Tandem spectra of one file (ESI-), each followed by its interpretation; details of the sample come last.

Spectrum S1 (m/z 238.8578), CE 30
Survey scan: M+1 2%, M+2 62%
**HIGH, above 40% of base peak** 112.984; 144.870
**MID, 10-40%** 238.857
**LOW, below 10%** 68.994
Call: Reads as inorganic or metal-containing ion. tR 185 s.

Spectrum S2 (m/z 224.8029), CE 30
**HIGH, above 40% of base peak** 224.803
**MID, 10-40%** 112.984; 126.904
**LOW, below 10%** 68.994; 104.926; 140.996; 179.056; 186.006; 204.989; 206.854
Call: Reads as inorganic or metal-containing ion. tR 189 s.

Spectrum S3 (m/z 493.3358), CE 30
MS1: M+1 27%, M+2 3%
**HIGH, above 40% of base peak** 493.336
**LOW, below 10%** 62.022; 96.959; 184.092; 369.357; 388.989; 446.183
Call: Tentative composition C29H49O4S-. tR 197 s.

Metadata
Source: Homo sapiens
Acquired on: Thermo LTQ XL
Method: reversed phase C18 UPLC, LTQ XL
Material: lung tissue
This injection: chromatography: Reversed phase; ACQUITY UPLC BEH C18 (50 x 2.1mm,1.7um)
Project: Tissue Lipidomic Profiling for Detection of Non-Small Cell Lung Cancer
